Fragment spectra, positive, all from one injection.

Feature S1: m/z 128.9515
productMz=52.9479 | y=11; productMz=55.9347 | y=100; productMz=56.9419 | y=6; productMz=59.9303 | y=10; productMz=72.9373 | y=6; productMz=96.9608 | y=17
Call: Likely inorganic or metal-containing ion.

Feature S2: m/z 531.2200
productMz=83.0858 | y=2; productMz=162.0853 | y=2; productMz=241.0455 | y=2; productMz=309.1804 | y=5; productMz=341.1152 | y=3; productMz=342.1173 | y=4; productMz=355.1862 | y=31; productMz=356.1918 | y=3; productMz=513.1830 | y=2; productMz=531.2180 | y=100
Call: Neutral losses: C6H8O6 to 355.1862. Best ion formula, uncertain: C26H36NaO10+. A better scan would help confirm this.

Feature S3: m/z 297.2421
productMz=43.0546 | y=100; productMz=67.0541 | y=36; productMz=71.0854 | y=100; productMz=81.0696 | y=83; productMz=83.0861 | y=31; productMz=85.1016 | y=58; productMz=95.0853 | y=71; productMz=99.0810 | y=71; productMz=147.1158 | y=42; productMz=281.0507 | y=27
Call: Fragment formulas: 81.0696 C6H9+, 71.0854 C5H11+, 43.0546 C3H7+. C18H33O3+; most likely C18H32O3 as [M+H]+. No structure assigned. Likely class: Fatty Acyls.

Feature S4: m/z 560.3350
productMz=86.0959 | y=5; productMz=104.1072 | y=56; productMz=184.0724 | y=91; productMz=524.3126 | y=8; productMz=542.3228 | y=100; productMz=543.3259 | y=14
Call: Neutral losses: H2O to 542.3228. Probably LPC 20:4;O, C28H50NO8P, as [M+H]+.

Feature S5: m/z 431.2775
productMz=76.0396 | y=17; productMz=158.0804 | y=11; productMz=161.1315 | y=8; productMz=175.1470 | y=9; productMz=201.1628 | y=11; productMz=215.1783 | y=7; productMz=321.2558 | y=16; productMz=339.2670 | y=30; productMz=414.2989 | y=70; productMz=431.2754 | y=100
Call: Small ions: 161.1315 C12H17+, 76.0396 C2H6NO2+. Formula: undetermined. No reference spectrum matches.

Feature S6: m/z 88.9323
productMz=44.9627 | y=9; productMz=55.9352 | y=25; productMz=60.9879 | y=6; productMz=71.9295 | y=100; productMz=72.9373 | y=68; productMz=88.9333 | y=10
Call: Likely inorganic or metal-containing ion.

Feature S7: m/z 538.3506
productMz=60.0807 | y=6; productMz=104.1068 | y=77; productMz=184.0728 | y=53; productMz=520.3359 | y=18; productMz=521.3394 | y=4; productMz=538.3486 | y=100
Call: Probably LPC 18:1;O, C26H52NO8P, as [M+H]+.

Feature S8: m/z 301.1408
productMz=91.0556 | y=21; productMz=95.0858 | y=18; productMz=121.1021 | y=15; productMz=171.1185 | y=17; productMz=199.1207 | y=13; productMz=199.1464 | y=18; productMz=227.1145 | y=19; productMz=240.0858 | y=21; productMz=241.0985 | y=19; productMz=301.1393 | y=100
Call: Best ion formula, uncertain: C16H22NaO4+.

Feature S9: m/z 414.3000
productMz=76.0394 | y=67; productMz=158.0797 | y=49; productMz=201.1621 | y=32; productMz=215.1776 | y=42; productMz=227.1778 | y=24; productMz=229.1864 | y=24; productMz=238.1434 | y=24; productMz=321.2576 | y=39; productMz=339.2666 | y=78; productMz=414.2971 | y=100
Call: Neutral losses: C2H5NO2 to 339.2666. The ion is C26H40NO3+.

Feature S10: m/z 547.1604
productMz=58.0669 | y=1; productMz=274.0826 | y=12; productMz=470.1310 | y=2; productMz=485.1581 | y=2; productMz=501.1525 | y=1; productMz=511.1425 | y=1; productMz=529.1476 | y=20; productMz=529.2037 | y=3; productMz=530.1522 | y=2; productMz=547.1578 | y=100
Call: The ion at 274.0826 would be the monomer if this is a proton-bound dimer. Neutral losses: H2O to 529.1476. Formula candidates: C29H22F3N4O4+ (72% of fragment height); C28H29ClN2NaO6+ (67% of fragment height). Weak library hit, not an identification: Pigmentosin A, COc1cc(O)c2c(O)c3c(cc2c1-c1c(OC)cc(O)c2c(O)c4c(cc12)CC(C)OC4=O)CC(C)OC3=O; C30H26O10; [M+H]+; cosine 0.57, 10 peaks.

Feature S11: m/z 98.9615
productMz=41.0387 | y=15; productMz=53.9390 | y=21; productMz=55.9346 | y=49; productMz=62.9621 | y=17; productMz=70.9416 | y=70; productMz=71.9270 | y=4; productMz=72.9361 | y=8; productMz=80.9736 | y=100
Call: Likely inorganic or metal-containing ion.

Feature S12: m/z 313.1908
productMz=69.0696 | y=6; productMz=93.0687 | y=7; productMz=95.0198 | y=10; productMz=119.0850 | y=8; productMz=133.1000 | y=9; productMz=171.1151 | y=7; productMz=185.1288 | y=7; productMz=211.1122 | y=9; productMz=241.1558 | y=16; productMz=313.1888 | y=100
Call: Small ions: 119.0850 C9H11+, 69.0696 C5H9+. Formula: undetermined. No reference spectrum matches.

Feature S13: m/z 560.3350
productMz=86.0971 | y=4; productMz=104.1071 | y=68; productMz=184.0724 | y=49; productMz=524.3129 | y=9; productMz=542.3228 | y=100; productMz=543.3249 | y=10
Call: Neutral losses: H2O to 542.3228. Main product ions: 542.3228 C28H49NO7P+, 524.3129 C28H47NO6P+, 184.0724 C5H15NO4P+, 104.1071 C5H14NO+. Probably LPC 20:4;O, C28H50NO8P, as [M+H]+.

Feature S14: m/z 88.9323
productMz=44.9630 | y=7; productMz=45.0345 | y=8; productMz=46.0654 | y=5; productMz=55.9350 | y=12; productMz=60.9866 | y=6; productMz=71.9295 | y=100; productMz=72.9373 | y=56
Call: Likely inorganic or metal-containing ion.

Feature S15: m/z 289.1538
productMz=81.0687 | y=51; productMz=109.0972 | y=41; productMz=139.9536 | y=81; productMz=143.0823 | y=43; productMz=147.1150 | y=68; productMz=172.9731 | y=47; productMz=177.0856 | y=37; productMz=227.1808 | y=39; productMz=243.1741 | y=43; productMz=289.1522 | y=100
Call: Formula: undetermined. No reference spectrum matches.

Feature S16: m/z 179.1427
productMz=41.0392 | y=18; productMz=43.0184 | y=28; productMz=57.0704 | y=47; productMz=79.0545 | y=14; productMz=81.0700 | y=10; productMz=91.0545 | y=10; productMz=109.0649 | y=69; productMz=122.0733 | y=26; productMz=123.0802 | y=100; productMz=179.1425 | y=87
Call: Neutral losses: C4H8 to 123.0802. Peaks explained: 123.0802 C8H11O+, 109.0649 C7H9O+, 57.0704 C4H9+. C12H19O+; most likely C12H18O as [M+H]+. No structure assigned.

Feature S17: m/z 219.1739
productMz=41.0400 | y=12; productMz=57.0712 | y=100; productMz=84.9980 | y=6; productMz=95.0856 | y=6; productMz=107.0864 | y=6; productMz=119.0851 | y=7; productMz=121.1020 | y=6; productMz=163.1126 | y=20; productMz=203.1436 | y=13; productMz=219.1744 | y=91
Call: Best ion formula, uncertain: C15H23O+. This spectrum alone may not be enough to confirm it.

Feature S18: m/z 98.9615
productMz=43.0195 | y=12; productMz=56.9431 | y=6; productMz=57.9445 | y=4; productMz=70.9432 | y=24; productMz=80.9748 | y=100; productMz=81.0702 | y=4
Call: Likely inorganic or metal-containing ion.

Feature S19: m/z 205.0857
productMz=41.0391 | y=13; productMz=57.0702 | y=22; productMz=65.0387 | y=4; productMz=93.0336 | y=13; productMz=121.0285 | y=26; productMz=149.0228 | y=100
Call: Neutral losses: C4H8 to 149.0228. Fragments: 149.0228 C8H5O3+, 121.0285 C7H5O2+, 57.0702 C4H9+, 41.0391 C3H5+. [M+H-H2O]+ of C12H14O4, probably Monobutyl phthalate, CCCCOC(=O)c1ccccc1C(=O)O.
Candidates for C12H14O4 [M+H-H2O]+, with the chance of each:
- 0.80 Monobutyl phthalate, CCCCOC(=O)c1ccccc1C(=O)O
- 0.20 something else

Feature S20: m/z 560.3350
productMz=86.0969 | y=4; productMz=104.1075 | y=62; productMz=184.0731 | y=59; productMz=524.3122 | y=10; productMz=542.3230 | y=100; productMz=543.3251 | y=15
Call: Neutral losses: H2O to 542.3230. Probably LPC 20:4;O, C28H50NO8P, as [M+H]+.

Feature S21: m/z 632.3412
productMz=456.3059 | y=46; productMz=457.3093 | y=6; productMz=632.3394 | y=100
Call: Neutral losses: C6H8O6 to 456.3059. Tentatively CC(CCC(=O)NCC(=O)O)C1CCC2C3CCC4CC(OC5OC(C(=O)O)C(O)C(O)C5O)CCC4(C)C3CCC12C or a related isomer (C32H51NO10, [M+Na]+). Likely class: Steroids and steroid derivatives.
Candidates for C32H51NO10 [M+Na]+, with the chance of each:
- 0.40 CC(CCC(=O)NCC(=O)O)C1CCC2C3CCC4CC(OC5OC(C(=O)O)C(O)C(O)C5O)CCC4(C)C3CCC12C
- 0.60 something else

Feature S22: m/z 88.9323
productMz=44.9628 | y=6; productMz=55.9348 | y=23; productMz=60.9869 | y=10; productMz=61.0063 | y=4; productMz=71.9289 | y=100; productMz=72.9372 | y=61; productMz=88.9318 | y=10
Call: Likely inorganic or metal-containing ion.

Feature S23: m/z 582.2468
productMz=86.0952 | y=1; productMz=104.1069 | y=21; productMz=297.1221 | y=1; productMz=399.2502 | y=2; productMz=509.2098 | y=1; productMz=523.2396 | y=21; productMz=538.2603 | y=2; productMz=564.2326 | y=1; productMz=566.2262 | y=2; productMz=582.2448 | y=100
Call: Small ions: 104.1069 C5H14NO+. Formula: undetermined. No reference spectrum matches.

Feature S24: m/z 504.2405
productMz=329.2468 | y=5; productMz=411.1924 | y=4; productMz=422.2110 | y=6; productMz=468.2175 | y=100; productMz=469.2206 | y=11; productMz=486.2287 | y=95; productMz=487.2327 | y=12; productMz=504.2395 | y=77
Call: Neutral losses: H2O to 486.2287, 2 H2O to 468.2175. Formula: undetermined. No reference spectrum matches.

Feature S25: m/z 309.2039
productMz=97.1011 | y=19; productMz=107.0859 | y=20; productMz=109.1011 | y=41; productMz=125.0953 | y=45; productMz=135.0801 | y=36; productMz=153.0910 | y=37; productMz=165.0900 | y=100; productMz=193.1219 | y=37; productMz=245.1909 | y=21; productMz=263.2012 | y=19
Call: Small ions: 135.0801 C9H11O+, 109.1011 C8H13+, 107.0859 C8H11+. Formula: undetermined. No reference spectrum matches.

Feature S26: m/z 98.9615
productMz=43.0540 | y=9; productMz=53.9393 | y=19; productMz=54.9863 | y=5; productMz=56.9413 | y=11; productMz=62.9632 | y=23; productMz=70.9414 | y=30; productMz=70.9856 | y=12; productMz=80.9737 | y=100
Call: Likely inorganic or metal-containing ion.

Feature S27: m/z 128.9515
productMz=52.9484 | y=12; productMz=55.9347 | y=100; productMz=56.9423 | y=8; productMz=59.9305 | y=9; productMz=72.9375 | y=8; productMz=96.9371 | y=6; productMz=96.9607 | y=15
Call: Likely inorganic or metal-containing ion.

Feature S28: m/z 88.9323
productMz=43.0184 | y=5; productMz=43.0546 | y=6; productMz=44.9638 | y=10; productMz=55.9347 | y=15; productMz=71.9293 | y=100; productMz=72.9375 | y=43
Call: Likely inorganic or metal-containing ion.

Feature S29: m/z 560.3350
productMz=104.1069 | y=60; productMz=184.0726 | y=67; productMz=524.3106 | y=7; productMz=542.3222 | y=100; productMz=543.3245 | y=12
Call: Neutral losses: H2O to 542.3222. Probably LPC 20:4;O, C28H50NO8P, as [M+H]+.

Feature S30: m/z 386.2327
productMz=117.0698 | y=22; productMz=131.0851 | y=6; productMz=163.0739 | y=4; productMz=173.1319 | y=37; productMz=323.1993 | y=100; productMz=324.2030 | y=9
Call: Peaks explained: 323.1993 C22H27O2+, 173.1319 C13H17+, 131.0851 C10H11+, 117.0698 C9H9+. [M+NH4]+ of C23H28O4; best candidate, uncertain: CC(C(=O)O)c1ccc(CCCCCc2ccc(C(C)C(=O)O)cc2)cc1. Likely class: Prenol lipids.
Candidates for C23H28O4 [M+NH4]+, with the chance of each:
- 0.54 CC(C(=O)O)c1ccc(CCCCCc2ccc(C(C)C(=O)O)cc2)cc1
- 0.09 2-[4-[7-[4-(carboxymethyl)phenyl]heptyl]phenyl]acetic acid, O=C(O)Cc1ccc(CCCCCCCc2ccc(CC(=O)O)cc2)cc1
- 0.05 CC(C(=O)O)c1ccc(CC(C)(C)Cc2ccc(C(C)C(=O)O)cc2)cc1
- 0.32 something else

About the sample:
Source: Homo sapiens
Acquired on: 6545 Q-TOF LC/MS
Dataset: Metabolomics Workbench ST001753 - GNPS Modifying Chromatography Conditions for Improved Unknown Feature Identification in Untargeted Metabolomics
Tags: GNPS
